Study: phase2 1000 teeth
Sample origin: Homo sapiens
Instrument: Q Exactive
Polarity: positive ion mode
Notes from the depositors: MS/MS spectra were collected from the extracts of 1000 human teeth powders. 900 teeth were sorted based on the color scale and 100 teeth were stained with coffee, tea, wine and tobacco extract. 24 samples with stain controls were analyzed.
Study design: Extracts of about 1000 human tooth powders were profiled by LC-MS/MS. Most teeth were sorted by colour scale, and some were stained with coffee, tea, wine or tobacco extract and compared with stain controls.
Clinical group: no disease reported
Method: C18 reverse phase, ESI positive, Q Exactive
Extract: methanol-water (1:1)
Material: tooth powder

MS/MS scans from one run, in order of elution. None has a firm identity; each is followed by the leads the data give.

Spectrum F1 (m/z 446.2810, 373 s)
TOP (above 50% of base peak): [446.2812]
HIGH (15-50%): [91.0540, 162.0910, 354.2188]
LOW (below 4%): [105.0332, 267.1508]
Best ion formula, uncertain: C27H41ClNO2+. Likely class: Benzene and substituted derivatives.
Peak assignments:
91.0540 = C7H7+
105.0332 = C7H5O+
162.0910 = C10H12NO+
354.2188 = C20H33ClNO2+
446.2812 = C27H41ClNO2+ precursor
Ranked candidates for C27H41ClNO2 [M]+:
0.35 Strepthonium A, CC(C)(C)CC(C)(C)c1ccc(OCCOCC[N+](C)(C)Cc2ccccc2)c(Cl)c1
0.65 not listed

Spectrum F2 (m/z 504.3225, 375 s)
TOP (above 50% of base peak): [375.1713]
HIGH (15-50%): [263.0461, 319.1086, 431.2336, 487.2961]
Tentatively CC(C)(C)c1cc2c(c(C(C)(C)C)c1)OP(=O)(O)Oc1c(cc(C(C)(C)C)cc1C(C)(C)C)C2 (C29H43O4P, [M+NH4]+).
Peak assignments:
263.0461 = C13H12O4P+
319.1086 = C17H20O4P+
375.1713 = C21H28O4P+
431.2336 = C25H36O4P+
487.2961 = C29H44O4P+
Ranked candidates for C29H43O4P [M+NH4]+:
0.63 CC(C)(C)c1cc2c(c(C(C)(C)C)c1)OP(=O)(O)Oc1c(cc(C(C)(C)C)cc1C(C)(C)C)C2
0.37 not listed

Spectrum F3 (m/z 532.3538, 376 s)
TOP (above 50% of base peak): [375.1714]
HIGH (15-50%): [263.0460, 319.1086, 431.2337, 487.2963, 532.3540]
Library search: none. Ranked ion formulas (unconfirmed): C31H51NO4P+ (100% of fragment height). Mass differences fit C2H7N to 487.2963.
